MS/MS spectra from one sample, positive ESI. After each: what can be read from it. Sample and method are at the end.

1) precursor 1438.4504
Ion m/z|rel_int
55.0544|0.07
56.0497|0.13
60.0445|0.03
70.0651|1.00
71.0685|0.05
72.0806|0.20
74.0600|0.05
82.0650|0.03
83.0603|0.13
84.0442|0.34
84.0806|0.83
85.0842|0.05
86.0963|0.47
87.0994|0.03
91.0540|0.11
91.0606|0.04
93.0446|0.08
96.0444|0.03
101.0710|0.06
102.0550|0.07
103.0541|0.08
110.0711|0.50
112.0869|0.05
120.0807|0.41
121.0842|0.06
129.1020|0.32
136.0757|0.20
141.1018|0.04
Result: Small ions: 136.0757 C8H10NO+, 129.1020 C6H13N2O+, 120.0807 C8H10N+, 112.0869 C5H10N3+, 110.0711 C5H8N3+, 103.0541 C8H7+, 102.0550 C4H8NO2+, 101.0710 C4H9N2O+, 93.0446 C5H5N2+, 91.0540 C7H7+, 86.0963 C5H12N+, 84.0806 C5H10N+, 84.0442 C4H6NO+, 83.0603 C4H7N2+, 74.0600 C3H8NO+, 72.0806 C4H10N+, 70.0651 C4H8N+, 56.0497 C3H6N+, 55.0544 C4H7+. Commonly read as 136.0757 (tyrosine immonium), 120.0807 (phenylalanine immonium), 110.0711 (histidine immonium), though other structures fit. Formula: undetermined. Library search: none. RT = 5.3 min

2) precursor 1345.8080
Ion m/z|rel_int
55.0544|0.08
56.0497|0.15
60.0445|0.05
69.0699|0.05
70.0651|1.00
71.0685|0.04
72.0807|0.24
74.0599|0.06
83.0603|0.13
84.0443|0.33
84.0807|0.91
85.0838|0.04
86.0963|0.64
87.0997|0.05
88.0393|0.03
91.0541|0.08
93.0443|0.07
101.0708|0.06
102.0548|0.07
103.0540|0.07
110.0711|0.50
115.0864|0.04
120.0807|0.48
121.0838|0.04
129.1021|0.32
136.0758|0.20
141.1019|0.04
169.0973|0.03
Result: Small ions: 136.0758 C8H10NO+, 129.1021 C6H13N2O+, 120.0807 C8H10N+, 110.0711 C5H8N3+, 103.0540 C8H7+, 102.0548 C4H8NO2+, 101.0708 C4H9N2O+, 93.0443 C5H5N2+, 91.0541 C7H7+, 86.0963 C5H12N+, 84.0807 C5H10N+, 84.0443 C4H6NO+, 83.0603 C4H7N2+, 74.0599 C3H8NO+, 72.0807 C4H10N+, 70.0651 C4H8N+, 69.0699 C5H9+, 56.0497 C3H6N+, 55.0544 C4H7+. Commonly read as 136.0758 (tyrosine immonium), 120.0807 (phenylalanine immonium), 110.0711 (histidine immonium), though other structures fit. Formula: undetermined. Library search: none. RT = 5.3 min

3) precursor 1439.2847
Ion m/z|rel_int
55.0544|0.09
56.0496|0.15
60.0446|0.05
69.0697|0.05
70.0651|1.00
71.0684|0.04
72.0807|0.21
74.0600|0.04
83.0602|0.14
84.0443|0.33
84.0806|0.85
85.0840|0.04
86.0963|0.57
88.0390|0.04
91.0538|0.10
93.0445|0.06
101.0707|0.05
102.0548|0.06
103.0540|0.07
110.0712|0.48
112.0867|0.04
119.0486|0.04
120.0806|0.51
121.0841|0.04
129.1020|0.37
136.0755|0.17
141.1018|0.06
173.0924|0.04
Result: Small ions: 141.1018 C7H13N2O+, 136.0755 C8H10NO+, 129.1020 C6H13N2O+, 120.0806 C8H10N+, 110.0712 C5H8N3+, 103.0540 C8H7+, 102.0548 C4H8NO2+, 93.0445 C5H5N2+, 91.0538 C7H7+, 86.0963 C5H12N+, 84.0806 C5H10N+, 84.0443 C4H6NO+, 83.0602 C4H7N2+, 72.0807 C4H10N+, 70.0651 C4H8N+, 69.0697 C5H9+, 56.0496 C3H6N+, 55.0544 C4H7+. Commonly read as 136.0755 (tyrosine immonium), 120.0806 (phenylalanine immonium), 110.0712 (histidine immonium), though other structures fit. Formula: undetermined. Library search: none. RT = 5.3 min

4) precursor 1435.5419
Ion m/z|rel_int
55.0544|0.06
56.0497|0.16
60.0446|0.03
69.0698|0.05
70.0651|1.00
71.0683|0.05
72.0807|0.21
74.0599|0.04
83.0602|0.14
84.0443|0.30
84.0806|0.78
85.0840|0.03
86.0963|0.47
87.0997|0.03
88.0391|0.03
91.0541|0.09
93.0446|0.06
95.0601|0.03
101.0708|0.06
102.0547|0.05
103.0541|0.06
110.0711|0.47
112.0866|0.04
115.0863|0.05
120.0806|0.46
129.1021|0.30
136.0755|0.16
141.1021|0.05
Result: Small ions: 136.0755 C8H10NO+, 129.1021 C6H13N2O+, 120.0806 C8H10N+, 110.0711 C5H8N3+, 103.0541 C8H7+, 102.0547 C4H8NO2+, 101.0708 C4H9N2O+, 93.0446 C5H5N2+, 91.0541 C7H7+, 86.0963 C5H12N+, 84.0806 C5H10N+, 84.0443 C4H6NO+, 83.0602 C4H7N2+, 72.0807 C4H10N+, 70.0651 C4H8N+, 69.0698 C5H9+, 56.0497 C3H6N+, 55.0544 C4H7+. Commonly read as 136.0755 (tyrosine immonium), 120.0806 (phenylalanine immonium), 110.0711 (histidine immonium), though other structures fit. Formula: undetermined. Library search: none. RT = 5.3 min

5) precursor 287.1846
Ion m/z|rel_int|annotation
55.0182|0.10|C3H3O+
55.0544|0.93|C4H7+
58.9379|0.05|
59.0493|0.05|C3H7O+
67.0542|0.39|C5H7+
69.0337|0.08|C4H5O+
69.0700|0.14|C5H9+
79.0540|0.35|C6H7+
81.0696|0.28|C6H9+
83.0493|0.10|C5H7O+
83.0854|0.45|C6H11+
93.0701|0.12|C7H9+
97.1011|1.00|C7H13+
107.0857|0.23|C8H11+
109.1010|0.07|C8H13+
125.0960|0.74|C8H13O+
135.0803|0.06|C9H11O+
153.0918|0.10|C9H13O2+
189.1119|0.52|C9H17O4+ loss of C6H10O
193.1219|0.10|C12H17O2+ loss of C3H10O3
211.1336|0.18|
221.7653|0.07|
229.1420|0.64|
287.1849|0.96|precursor
Result: Best ion formula, uncertain: C15H27O5+. Confidence 0.76. RT = 5.4 min

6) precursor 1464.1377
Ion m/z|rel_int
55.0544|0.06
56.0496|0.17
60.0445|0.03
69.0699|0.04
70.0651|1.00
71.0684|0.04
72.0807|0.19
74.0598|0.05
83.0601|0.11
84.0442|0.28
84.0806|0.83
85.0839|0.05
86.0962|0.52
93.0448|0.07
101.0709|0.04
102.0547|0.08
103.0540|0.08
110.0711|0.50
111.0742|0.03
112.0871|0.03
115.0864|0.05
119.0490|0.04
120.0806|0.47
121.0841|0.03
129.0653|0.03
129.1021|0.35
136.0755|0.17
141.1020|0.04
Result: Small ions: 136.0755 C8H10NO+, 129.1021 C6H13N2O+, 120.0806 C8H10N+, 115.0864 C5H11N2O+, 110.0711 C5H8N3+, 103.0540 C8H7+, 102.0547 C4H8NO2+, 93.0448 C5H5N2+, 86.0962 C5H12N+, 84.0806 C5H10N+, 84.0442 C4H6NO+, 83.0601 C4H7N2+, 74.0598 C3H8NO+, 72.0807 C4H10N+, 70.0651 C4H8N+, 56.0496 C3H6N+, 55.0544 C4H7+. Commonly read as 136.0755 (tyrosine immonium), 120.0806 (phenylalanine immonium), 110.0711 (histidine immonium), though other structures fit. Formula: undetermined. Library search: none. RT = 5.4 min

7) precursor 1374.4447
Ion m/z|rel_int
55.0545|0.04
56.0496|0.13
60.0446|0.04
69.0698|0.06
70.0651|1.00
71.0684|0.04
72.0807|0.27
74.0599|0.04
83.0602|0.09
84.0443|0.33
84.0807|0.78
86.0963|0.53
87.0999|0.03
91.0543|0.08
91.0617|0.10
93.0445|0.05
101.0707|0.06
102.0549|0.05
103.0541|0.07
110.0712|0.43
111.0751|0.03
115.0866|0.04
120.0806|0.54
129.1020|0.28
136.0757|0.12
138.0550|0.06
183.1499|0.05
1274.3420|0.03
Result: Small ions: 138.0550 C7H8NO2+, 136.0757 C8H10NO+, 129.1020 C6H13N2O+, 120.0806 C8H10N+, 110.0712 C5H8N3+, 103.0541 C8H7+, 102.0549 C4H8NO2+, 101.0707 C4H9N2O+, 93.0445 C5H5N2+, 91.0543 C7H7+, 86.0963 C5H12N+, 84.0807 C5H10N+, 84.0443 C4H6NO+, 83.0602 C4H7N2+, 72.0807 C4H10N+, 70.0651 C4H8N+, 69.0698 C5H9+, 56.0496 C3H6N+. Commonly read as 120.0806 (phenylalanine immonium), 110.0712 (histidine immonium), 86.0963 (leucine or isoleucine immonium), though other structures fit. Formula: undetermined. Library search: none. RT = 5.4 min

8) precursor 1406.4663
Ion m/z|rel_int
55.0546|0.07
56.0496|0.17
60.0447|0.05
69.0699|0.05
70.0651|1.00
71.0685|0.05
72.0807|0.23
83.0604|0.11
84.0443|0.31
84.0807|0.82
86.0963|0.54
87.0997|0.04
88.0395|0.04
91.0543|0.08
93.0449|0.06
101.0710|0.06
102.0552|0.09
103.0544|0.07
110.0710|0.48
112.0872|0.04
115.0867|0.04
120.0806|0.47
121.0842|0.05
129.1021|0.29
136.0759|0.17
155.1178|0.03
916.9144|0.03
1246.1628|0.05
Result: Small ions: 136.0759 C8H10NO+, 129.1021 C6H13N2O+, 120.0806 C8H10N+, 110.0710 C5H8N3+, 103.0544 C8H7+, 102.0552 C4H8NO2+, 101.0710 C4H9N2O+, 93.0449 C5H5N2+, 91.0543 C7H7+, 86.0963 C5H12N+, 84.0807 C5H10N+, 84.0443 C4H6NO+, 83.0604 C4H7N2+, 72.0807 C4H10N+, 70.0651 C4H8N+, 69.0699 C5H9+, 60.0447 C2H6NO+, 56.0496 C3H6N+, 55.0546 C4H7+. Commonly read as 136.0759 (tyrosine immonium), 120.0806 (phenylalanine immonium), 110.0710 (histidine immonium), though other structures fit. Formula: undetermined. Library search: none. RT = 5.4 min

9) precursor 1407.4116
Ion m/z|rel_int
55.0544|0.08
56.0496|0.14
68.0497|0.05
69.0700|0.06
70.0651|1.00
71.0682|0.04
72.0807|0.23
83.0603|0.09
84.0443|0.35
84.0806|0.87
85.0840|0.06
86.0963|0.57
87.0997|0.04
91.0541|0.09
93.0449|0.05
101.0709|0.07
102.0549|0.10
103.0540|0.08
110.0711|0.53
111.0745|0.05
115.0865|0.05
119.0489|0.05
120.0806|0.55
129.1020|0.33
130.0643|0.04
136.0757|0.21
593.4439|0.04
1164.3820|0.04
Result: Small ions: 136.0757 C8H10NO+, 129.1020 C6H13N2O+, 120.0806 C8H10N+, 110.0711 C5H8N3+, 103.0540 C8H7+, 102.0549 C4H8NO2+, 101.0709 C4H9N2O+, 93.0449 C5H5N2+, 91.0541 C7H7+, 86.0963 C5H12N+, 84.0806 C5H10N+, 84.0443 C4H6NO+, 83.0603 C4H7N2+, 72.0807 C4H10N+, 70.0651 C4H8N+, 69.0700 C5H9+, 56.0496 C3H6N+, 55.0544 C4H7+. Commonly read as 136.0757 (tyrosine immonium), 120.0806 (phenylalanine immonium), 110.0711 (histidine immonium), though other structures fit. Formula: undetermined. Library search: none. RT = 5.4 min

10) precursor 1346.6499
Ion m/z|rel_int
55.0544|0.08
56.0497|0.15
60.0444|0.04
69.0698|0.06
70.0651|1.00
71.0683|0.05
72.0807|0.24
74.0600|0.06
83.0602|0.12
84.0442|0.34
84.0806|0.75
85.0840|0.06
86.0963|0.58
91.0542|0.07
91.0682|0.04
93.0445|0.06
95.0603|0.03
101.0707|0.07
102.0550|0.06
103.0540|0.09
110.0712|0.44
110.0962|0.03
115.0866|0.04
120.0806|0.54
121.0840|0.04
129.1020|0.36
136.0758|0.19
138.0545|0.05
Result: Small ions: 136.0758 C8H10NO+, 129.1020 C6H13N2O+, 120.0806 C8H10N+, 110.0712 C5H8N3+, 103.0540 C8H7+, 102.0550 C4H8NO2+, 101.0707 C4H9N2O+, 93.0445 C5H5N2+, 91.0542 C7H7+, 86.0963 C5H12N+, 84.0806 C5H10N+, 84.0442 C4H6NO+, 83.0602 C4H7N2+, 74.0600 C3H8NO+, 72.0807 C4H10N+, 70.0651 C4H8N+, 69.0698 C5H9+, 56.0497 C3H6N+, 55.0544 C4H7+. Commonly read as 136.0758 (tyrosine immonium), 120.0806 (phenylalanine immonium), 110.0712 (histidine immonium), though other structures fit. Formula: undetermined. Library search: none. RT = 5.4 min

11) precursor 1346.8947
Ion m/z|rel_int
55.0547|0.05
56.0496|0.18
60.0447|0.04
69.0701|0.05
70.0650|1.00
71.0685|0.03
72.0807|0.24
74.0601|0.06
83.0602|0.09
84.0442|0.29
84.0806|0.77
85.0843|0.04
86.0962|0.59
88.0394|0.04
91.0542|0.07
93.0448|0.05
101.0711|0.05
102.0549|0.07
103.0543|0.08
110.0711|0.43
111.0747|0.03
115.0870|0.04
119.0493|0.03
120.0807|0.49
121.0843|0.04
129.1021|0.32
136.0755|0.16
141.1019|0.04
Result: Small ions: 136.0755 C8H10NO+, 129.1021 C6H13N2O+, 120.0807 C8H10N+, 110.0711 C5H8N3+, 103.0543 C8H7+, 102.0549 C4H8NO2+, 93.0448 C5H5N2+, 91.0542 C7H7+, 86.0962 C5H12N+, 84.0806 C5H10N+, 84.0442 C4H6NO+, 83.0602 C4H7N2+, 74.0601 C3H8NO+, 72.0807 C4H10N+, 70.0650 C4H8N+, 69.0701 C5H9+, 56.0496 C3H6N+, 55.0547 C4H7+. Commonly read as 136.0755 (tyrosine immonium), 120.0807 (phenylalanine immonium), 110.0711 (histidine immonium), though other structures fit. Formula: undetermined. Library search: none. RT = 5.4 min

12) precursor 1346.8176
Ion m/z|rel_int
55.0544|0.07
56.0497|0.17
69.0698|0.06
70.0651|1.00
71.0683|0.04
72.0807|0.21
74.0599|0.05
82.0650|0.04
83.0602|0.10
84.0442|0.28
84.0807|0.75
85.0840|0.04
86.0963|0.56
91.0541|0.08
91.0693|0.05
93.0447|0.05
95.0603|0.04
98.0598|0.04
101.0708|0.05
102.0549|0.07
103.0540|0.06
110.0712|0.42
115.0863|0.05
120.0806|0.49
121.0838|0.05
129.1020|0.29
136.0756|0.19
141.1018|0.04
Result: Small ions: 136.0756 C8H10NO+, 129.1020 C6H13N2O+, 120.0806 C8H10N+, 110.0712 C5H8N3+, 103.0540 C8H7+, 102.0549 C4H8NO2+, 101.0708 C4H9N2O+, 93.0447 C5H5N2+, 91.0541 C7H7+, 86.0963 C5H12N+, 84.0807 C5H10N+, 84.0442 C4H6NO+, 83.0602 C4H7N2+, 74.0599 C3H8NO+, 72.0807 C4H10N+, 70.0651 C4H8N+, 69.0698 C5H9+, 56.0497 C3H6N+, 55.0544 C4H7+. Commonly read as 136.0756 (tyrosine immonium), 120.0806 (phenylalanine immonium), 110.0712 (histidine immonium), though other structures fit. Formula: undetermined. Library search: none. RT = 5.4 min

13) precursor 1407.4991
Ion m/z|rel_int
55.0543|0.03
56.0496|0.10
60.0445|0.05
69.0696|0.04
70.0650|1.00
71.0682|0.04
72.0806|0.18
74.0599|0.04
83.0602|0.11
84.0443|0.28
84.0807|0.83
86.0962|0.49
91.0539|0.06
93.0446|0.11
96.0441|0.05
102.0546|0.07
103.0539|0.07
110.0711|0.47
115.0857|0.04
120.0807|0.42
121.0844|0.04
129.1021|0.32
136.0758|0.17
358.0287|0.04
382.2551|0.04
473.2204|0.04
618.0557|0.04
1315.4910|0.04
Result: Small ions: 136.0758 C8H10NO+, 129.1021 C6H13N2O+, 120.0807 C8H10N+, 110.0711 C5H8N3+, 103.0539 C8H7+, 102.0546 C4H8NO2+, 93.0446 C5H5N2+, 91.0539 C7H7+, 86.0962 C5H12N+, 84.0807 C5H10N+, 84.0443 C4H6NO+, 83.0602 C4H7N2+, 72.0806 C4H10N+, 70.0650 C4H8N+, 60.0445 C2H6NO+, 56.0496 C3H6N+. Commonly read as 136.0758 (tyrosine immonium), 120.0807 (phenylalanine immonium), 110.0711 (histidine immonium), though other structures fit. Formula: undetermined. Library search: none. RT = 5.5 min

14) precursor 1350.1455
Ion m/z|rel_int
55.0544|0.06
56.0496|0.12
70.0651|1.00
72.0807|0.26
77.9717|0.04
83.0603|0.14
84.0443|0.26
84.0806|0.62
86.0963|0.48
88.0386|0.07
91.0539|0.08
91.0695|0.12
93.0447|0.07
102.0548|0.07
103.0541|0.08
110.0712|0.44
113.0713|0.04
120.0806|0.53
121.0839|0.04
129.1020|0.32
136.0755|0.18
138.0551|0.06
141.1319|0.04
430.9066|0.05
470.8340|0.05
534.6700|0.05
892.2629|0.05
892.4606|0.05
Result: Small ions: 138.0551 C7H8NO2+, 136.0755 C8H10NO+, 129.1020 C6H13N2O+, 120.0806 C8H10N+, 110.0712 C5H8N3+, 103.0541 C8H7+, 102.0548 C4H8NO2+, 93.0447 C5H5N2+, 91.0539 C7H7+, 88.0386 C3H6NO2+, 86.0963 C5H12N+, 84.0806 C5H10N+, 84.0443 C4H6NO+, 83.0603 C4H7N2+, 72.0807 C4H10N+, 70.0651 C4H8N+, 56.0496 C3H6N+, 55.0544 C4H7+. Commonly read as 136.0755 (tyrosine immonium), 120.0806 (phenylalanine immonium), 110.0712 (histidine immonium), though other structures fit. Formula: undetermined. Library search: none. RT = 5.5 min

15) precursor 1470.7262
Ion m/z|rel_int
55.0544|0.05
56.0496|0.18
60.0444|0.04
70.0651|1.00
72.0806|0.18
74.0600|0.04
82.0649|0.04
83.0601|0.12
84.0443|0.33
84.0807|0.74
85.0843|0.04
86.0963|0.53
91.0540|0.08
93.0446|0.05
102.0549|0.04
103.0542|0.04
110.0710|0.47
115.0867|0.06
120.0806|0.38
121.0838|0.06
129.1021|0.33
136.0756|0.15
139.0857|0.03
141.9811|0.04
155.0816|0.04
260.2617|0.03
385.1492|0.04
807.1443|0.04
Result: Small ions: 136.0756 C8H10NO+, 129.1021 C6H13N2O+, 120.0806 C8H10N+, 115.0867 C5H11N2O+, 110.0710 C5H8N3+, 91.0540 C7H7+, 86.0963 C5H12N+, 84.0807 C5H10N+, 84.0443 C4H6NO+, 83.0601 C4H7N2+, 72.0806 C4H10N+, 70.0651 C4H8N+, 56.0496 C3H6N+, 55.0544 C4H7+. Commonly read as 120.0806 (phenylalanine immonium), 110.0710 (histidine immonium), 86.0963 (leucine or isoleucine immonium), though other structures fit. Formula: undetermined. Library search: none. RT = 5.5 min

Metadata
Species: Mus musculus
Instrument: Q Exactive
This injection: genotype: wild type; extract: 70% methanol; material: blood serum
Data set: BAAT knockout mouse metabolome
